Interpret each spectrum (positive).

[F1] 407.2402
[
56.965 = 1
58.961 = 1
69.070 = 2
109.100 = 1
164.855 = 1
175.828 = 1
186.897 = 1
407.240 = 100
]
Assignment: Ion formula probably C21H36NaO6+. A better scan would help confirm this. Retention time: 2.7 min.

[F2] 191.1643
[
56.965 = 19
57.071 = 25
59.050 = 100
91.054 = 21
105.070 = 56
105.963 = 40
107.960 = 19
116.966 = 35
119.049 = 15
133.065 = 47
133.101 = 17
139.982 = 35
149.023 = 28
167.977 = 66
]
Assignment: Ion formula probably C10H23O3+. Some main peaks are unassigned, so the spectrum may be mixed. Retention time: 2.6 min.

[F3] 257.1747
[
55.055 = 22 <C4H7+>
57.070 = 22 <C4H9+>
67.055 = 18 <C5H7+ (C9H18O4 lost)>
69.070 = 100 <C5H9+ (C9H16O4 lost)>
79.055 = 44 <C6H7+ (C8H18O4 lost)>
81.070 = 32 <C6H9+ (C8H16O4 lost)>
84.960 = 27
93.070 = 18 <C7H9+ (C7H16O4 lost)>
95.086 = 28 <C7H11+ (C7H14O4 lost)>
97.065 = 21 <C6H9O+ (C8H16O3 lost)>
107.086 = 49 <C8H11+ (C6H14O4 lost)>
115.075 = 93 <C6H11O2+ (C8H14O2 lost)>
140.068 = 74
239.155 = 21
]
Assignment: Ion C14H25O4+, likely [M+H]+ of C14H24O4; structure open. Retention time: 2.6 min.

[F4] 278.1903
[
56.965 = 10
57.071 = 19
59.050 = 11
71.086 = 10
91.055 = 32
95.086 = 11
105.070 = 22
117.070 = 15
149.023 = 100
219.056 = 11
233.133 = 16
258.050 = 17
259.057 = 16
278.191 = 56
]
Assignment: Composition C20H24N+; not identified further. Retention time: 2.6 min.

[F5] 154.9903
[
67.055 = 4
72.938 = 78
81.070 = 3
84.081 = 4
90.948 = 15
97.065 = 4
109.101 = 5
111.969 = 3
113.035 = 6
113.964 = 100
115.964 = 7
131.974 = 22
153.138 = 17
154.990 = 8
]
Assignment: Reads as iron adduct ion (FeC4H7N2O+). Retention time: 2.6 min.

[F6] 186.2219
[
57.071 = 4 <C4H9+ (C8H19N lost)>
71.086 = 3 <C5H11+ (C7H17N lost)>
72.081 = 2 <C4H10N+ (C8H18 lost)>
74.097 = 18 <C4H12N+ (C8H16 lost)>
81.070 = 2
84.960 = 10
86.097 = 2 <C5H12N+ (C7H16 lost)>
88.022 = 2
95.016 = 2
114.956 = 2
116.972 = 2
117.980 = 1
142.122 = 2
186.221 = 100 <C12H28N+ precursor>
]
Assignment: Ion formula probably C12H28N+. Retention time: 2.5 min.

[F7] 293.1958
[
56.965 = 7
58.066 = 30
59.050 = 8 <C3H7O+>
71.049 = 6 <C4H7O+>
81.070 = 18 <C6H9+>
84.960 = 13
91.054 = 6 <C7H7+>
95.086 = 18 <C7H11+ (C7H18O6 lost)>
101.060 = 100 <C5H9O2+ (C9H20O4 lost)>
107.086 = 6 <C8H11+ (C6H18O6 lost)>
175.001 = 45
252.973 = 6
258.049 = 17
271.131 = 7
]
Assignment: Ion C14H29O6+, likely [M+H]+ of C14H28O6; structure open. Retention time: 2.6 min.

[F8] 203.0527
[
78.047 = 2
94.041 = 2
97.011 = 8 <C5H5S+ (C7H6O lost)>
109.011 = 9 <C6H5S+ (C6H6O lost)>
125.006 = 33 <C6H5OS+ (C6H6 lost)>
126.014 = 2
132.970 = 2
149.023 = 2
157.024 = 2
185.042 = 15 <C12H9S+ (H2O lost)>
186.050 = 61 <C12H10S+•>
187.053 = 8
188.045 = 2
203.052 = 100 <C12H11OS+ precursor>
]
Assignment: Tentatively Diphenylsulfoxide, [O-][S+](c1ccccc1)c1ccccc1 (C12H10OS, [M+H]+). Likely class: Benzene and substituted derivatives. Retention time: 2.6 min.
Candidates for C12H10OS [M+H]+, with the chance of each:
  Diphenylsulfoxide, [O-][S+](c1ccccc1)c1ccccc1, p=0.64
  other, p=0.36

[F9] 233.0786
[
56.965 = 15
57.071 = 25 <C4H9+ (C7H5NaO4 lost)>
58.961 = 7
69.070 = 15 <C5H9+ (C6H5NaO4 lost)>
79.055 = 10 <C6H7+ (C5H7NaO4 lost)>
81.070 = 11 <C6H9+ (C5H5NaO4 lost)>
84.960 = 11
91.055 = 10 <C7H7+ (C4H7NaO4 lost)>
95.086 = 9 <C7H11+ (C4H3NaO4 lost)>
105.070 = 11 <C8H9+ (C3H5NaO4 lost)>
174.127 = 13
179.107 = 10
231.145 = 15
233.078 = 100 <C11H14NaO4+ precursor>
]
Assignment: Ion formula probably C11H14NaO4+. A better scan would help confirm this. Retention time: 2.5 min.
Candidates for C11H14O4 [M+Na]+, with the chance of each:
  Dimethyl carbate, COC(=O)C1C2C=CC(C2)C1C(=O)OC, p=0.34
  other, p=0.66

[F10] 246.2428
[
56.966 = 1
57.071 = 7 <C4H9+ (C10H23NO2 lost)>
70.066 = 10
71.086 = 1 <C5H11+ (C9H21NO2 lost)>
85.101 = 1 <C6H13+ (C8H19NO2 lost)>
88.076 = 16
95.086 = 1
102.092 = 4
106.086 = 9
124.087 = 19
125.090 = 1
228.232 = 6 <C14H30NO+ (H2O lost)>
229.234 = 1
246.242 = 100 <C14H32NO2+ precursor>
]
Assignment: Composition C14H32NO2+; not identified further. Likely class: Fatty Acyls. Retention time: 2.6 min.

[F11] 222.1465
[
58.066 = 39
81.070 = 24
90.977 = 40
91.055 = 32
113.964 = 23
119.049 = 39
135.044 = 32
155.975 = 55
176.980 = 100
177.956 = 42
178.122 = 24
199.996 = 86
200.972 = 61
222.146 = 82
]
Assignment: Ion formula probably C11H21NNaO2+. Another ion of the same compound would help confirm this. Retention time: 2.6 min.

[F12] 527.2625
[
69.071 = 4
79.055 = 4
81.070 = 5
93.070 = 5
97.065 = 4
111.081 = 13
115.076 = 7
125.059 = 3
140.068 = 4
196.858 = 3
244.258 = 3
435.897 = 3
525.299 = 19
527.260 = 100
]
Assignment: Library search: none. No confident formula. Fragments with one fitting formula: 115.076 C6H11O2+, 111.081 C7H11O+, 97.065 C6H9O+, 93.070 C7H9+, 81.070 C6H9+, 79.055 C6H7+. Retention time: 2.6 min.

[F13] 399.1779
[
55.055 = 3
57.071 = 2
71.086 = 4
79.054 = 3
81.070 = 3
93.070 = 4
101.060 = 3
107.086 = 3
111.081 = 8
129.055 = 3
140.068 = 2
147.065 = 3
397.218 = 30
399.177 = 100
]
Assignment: Ion formula probably C21H28NaO6+. Another ion of the same compound would help confirm this. Retention time: 2.5 min.

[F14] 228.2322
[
55.055 = 10 <C4H7+ (C10H23NO lost)>
57.071 = 25 <C4H9+ (C10H21NO lost)>
60.045 = 25 <C2H6NO+ (C12H24 lost)>
67.055 = 15 <C5H7+ (C9H23NO lost)>
69.070 = 14 <C5H9+ (C9H21NO lost)>
81.070 = 18 <C6H9+ (C8H21NO lost)>
83.086 = 9 <C6H11+ (C8H19NO lost)>
90.977 = 13
95.086 = 21 <C7H11+ (C7H19NO lost)>
107.086 = 10 <C8H11+ (C6H19NO lost)>
109.101 = 10 <C8H13+ (C6H17NO lost)>
124.087 = 15
209.153 = 48
228.232 = 100 <C14H30NO+ precursor>
]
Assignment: Ion C14H30NO+, likely [M+H]+ of C14H29NO; structure open. Retention time: 2.6 min.

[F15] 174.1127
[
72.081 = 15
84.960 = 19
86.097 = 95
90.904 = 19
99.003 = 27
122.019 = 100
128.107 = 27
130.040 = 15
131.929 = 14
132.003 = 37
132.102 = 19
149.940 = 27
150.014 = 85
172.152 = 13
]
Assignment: Ion C8H16NO3+, likely [M+H]+ of C8H15NO3; structure open. Some main peaks are unassigned, so the spectrum may be mixed. Retention time: 2.6 min.

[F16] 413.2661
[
55.055 = 12 <C4H7+>
69.070 = 4 <C5H9+>
81.070 = 4 <C6H9+>
83.086 = 5 <C6H11+>
97.102 = 21 <C7H13+>
109.101 = 4 <C8H13+>
125.096 = 6 <C8H13O+>
189.112 = 14 <C9H17O4+>
215.984 = 4
227.128 = 7 <C12H19O4+ (C12H19Na lost)>
301.140 = 14
341.076 = 4
351.915 = 4
413.265 = 100 <C24H38NaO4+ precursor>
]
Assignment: Ion formula probably C24H38NaO4+. Retention time: 2.6 min.
Candidates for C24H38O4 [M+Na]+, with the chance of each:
  Diisooctyl phthalate, CC(C)CCCCCOC(=O)c1ccccc1C(=O)OCCCCCC(C)C, p=0.13
  Dioctyl Phthalate, CCCCCCCCOC(=O)c1ccccc1C(=O)OCCCCCCCC, p=0.05
  other, p=0.82

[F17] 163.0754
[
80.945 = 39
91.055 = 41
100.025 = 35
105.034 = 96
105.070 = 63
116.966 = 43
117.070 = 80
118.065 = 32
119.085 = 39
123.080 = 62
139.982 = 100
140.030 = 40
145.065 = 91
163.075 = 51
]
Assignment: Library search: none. No confident formula. Losses from the precursor: H2O to 145.065, CO2 to 119.085, CH2O2 to 117.070. Fragments with one fitting formula: 123.080 C8H11O+, 119.085 C9H11+, 118.065 C8H8N+, 117.070 C9H9+, 105.070 C8H9+, 91.055 C7H7+. Retention time: 2.7 min.

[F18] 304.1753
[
67.055 = 2
69.034 = 12 <C4H5O+>
69.070 = 2
81.070 = 4
83.086 = 2
84.960 = 5
95.086 = 2
113.060 = 100 <C6H9O2+ (C8H17NO4 lost)>
114.063 = 6
167.994 = 2
168.991 = 13
175.001 = 18
184.986 = 7
281.115 = 9
]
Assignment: Tentatively C=C(C)C(=O)OCCOCCOCCOC(=O)C(=C)C (C14H22O6, [M+NH4]+). Retention time: 2.7 min.
Candidates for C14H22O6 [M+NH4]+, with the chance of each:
  C=C(C)C(=O)OCCOCCOCCOC(=O)C(=C)C, p=0.70
  other, p=0.30

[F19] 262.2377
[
57.070 = 32 <C4H9+>
69.070 = 10 <C5H9+ (C9H23NO3 lost)>
81.070 = 12 <C6H9+ (C8H23NO3 lost)>
88.076 = 27 <C4H10NO+ (C10H22O2 lost)>
91.055 = 10 <C7H7+ (C7H25NO3 lost)>
93.070 = 11 <C7H9+ (C7H23NO3 lost)>
95.086 = 13 <C7H11+ (C7H21NO3 lost)>
105.070 = 8 <C8H9+ (C6H23NO3 lost)>
107.086 = 9 <C8H11+ (C6H21NO3 lost)>
121.101 = 8 <C9H13+ (C5H19NO3 lost)>
133.101 = 8 <C10H13+ (C4H19NO3 lost)>
149.023 = 29
214.217 = 37 <C13H28NO+ (CH4O2 lost)>
262.237 = 100 <C14H32NO3+ precursor>
]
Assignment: Ion formula probably C14H32NO3+. Retention time: 2.6 min.

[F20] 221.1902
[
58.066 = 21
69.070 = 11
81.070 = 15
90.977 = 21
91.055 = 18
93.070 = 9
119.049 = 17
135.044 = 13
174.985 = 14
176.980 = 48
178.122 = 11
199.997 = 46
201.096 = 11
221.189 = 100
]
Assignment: Ion formula probably C15H25O+. The call may need more than this one scan. Retention time: 2.5 min.

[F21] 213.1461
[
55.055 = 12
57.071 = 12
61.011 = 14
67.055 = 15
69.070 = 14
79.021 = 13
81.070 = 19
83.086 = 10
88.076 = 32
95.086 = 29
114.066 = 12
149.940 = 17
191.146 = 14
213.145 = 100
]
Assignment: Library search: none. Tentative formulas, best first: C8H17N6O+ 0.49. Fragments with one fitting formula: 114.066 C4H8N3O+, 57.071 C4H9+. Retention time: 2.7 min.

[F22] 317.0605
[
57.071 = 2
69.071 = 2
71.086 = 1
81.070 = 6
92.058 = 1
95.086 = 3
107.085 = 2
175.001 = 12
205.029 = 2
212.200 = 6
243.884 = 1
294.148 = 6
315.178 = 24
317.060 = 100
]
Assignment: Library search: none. No confident formula. Fragments with one fitting formula: 107.085 C8H11+, 95.086 C7H11+, 81.070 C6H9+, 71.086 C5H11+, 69.071 C5H9+, 57.071 C4H9+. Retention time: 2.6 min.

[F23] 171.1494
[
72.045 = 79 <C3H6NO+ (C6H13N lost)>
83.086 = 24 <C6H11+ (C3H8N2O lost)>
84.045 = 24 <C4H6NO+ (C5H13N lost)>
86.097 = 21 <C5H12N+ (C4H7NO lost)>
88.953 = 20
89.071 = 75 <C3H9N2O+ (C6H10 lost)>
92.050 = 20 <C6H6N+ (C3H13NO lost)>
93.058 = 27 <C6H7N+•>
122.019 = 30
130.050 = 18
130.966 = 18
148.977 = 19
150.014 = 31
171.149 = 100 <C9H19N2O+ precursor>
]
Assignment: Tentatively 3-Cyclohexyl-1,1-dimethylurea, CN(C)C(=O)NC1CCCCC1 (C9H18N2O, [M+H]+). Retention time: 2.6 min.
Candidates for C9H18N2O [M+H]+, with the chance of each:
  3-Cyclohexyl-1,1-dimethylurea, CN(C)C(=O)NC1CCCCC1, p=0.59
  other, p=0.41

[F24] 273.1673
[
57.071 = 11 <C4H9+>
67.055 = 4 <C5H7+>
69.070 = 13 <C5H9+>
69.999 = 16
81.070 = 14 <C6H9+ (C6H17NaO5 lost)>
84.960 = 16
93.070 = 4 <C7H9+ (C5H17NaO5 lost)>
95.086 = 16 <C7H11+ (C5H15NaO5 lost)>
97.065 = 4 <C6H9O+ (C6H17NaO4 lost)>
107.086 = 4 <C8H11+ (C4H15NaO5 lost)>
109.101 = 4 <C8H13+ (C4H13NaO5 lost)>
168.991 = 14
175.001 = 9
273.166 = 100 <C12H26NaO5+ precursor>
]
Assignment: Ion formula probably C12H26NaO5+. Another ion of the same compound would help confirm this. Retention time: 2.5 min.

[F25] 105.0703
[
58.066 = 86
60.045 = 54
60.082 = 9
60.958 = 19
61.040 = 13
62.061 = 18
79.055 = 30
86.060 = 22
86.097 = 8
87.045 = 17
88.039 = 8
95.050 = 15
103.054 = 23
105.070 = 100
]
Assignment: Ion formula probably C8H9+. A better scan would help confirm this. Some main peaks are unassigned, so the spectrum may be mixed. Retention time: 2.7 min.

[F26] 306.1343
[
55.055 = 31 <C4H7+>
57.071 = 6 <C4H9+>
69.034 = 8 <C4H5O+>
69.070 = 15 <C5H9+>
81.070 = 7 <C6H9+>
83.086 = 29 <C6H11+>
95.086 = 3
97.102 = 14 <C7H13+>
113.060 = 98 <C6H9O2+ (C10H11NO3 lost)>
114.063 = 10
167.993 = 100
168.995 = 7
175.001 = 9
306.134 = 41
]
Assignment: Ion formula probably C16H20NO5+. Another ion of the same compound would help confirm this. Retention time: 2.6 min.

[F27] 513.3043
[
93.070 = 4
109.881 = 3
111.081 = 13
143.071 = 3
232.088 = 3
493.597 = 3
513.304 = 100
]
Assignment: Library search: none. Tentative formulas, best first: C27H45O9+ 0.12. Fragments with one fitting formula: 143.071 C7H11O3+, 111.081 C7H11O+, 93.070 C7H9+. Retention time: 2.5 min.

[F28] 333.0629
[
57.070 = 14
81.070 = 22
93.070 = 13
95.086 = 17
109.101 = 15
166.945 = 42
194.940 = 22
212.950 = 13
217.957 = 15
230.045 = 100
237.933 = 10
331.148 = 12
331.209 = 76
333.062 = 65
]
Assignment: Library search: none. No confident formula. Fragments with one fitting formula: 109.101 C8H13+, 95.086 C7H11+, 93.070 C7H9+, 81.070 C6H9+, 57.070 C4H9+. Retention time: 2.5 min.

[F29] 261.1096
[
56.965 = 15
57.071 = 46 <C4H9+>
69.070 = 14 <C5H9+ (C8H9NaO4 lost)>
69.960 = 23
69.964 = 30
81.070 = 28 <C6H9+ (C7H9NaO4 lost)>
93.070 = 15 <C7H9+ (C6H9NaO4 lost)>
95.086 = 28 <C7H11+ (C6H7NaO4 lost)>
107.086 = 14 <C8H11+ (C5H7NaO4 lost)>
109.101 = 14 <C8H13+ (C5H5NaO4 lost)>
149.023 = 41 <C8H5O3+ (C5H13NaO lost)>
221.064 = 35
259.170 = 67
261.108 = 100 <C13H18NaO4+ precursor>
]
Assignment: Composition C13H18NaO4+; not identified further. Another ion of the same compound would help confirm this. Retention time: 2.7 min.

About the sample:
Instrument: Q Exactive Plus
Run type: pooled QC
Method: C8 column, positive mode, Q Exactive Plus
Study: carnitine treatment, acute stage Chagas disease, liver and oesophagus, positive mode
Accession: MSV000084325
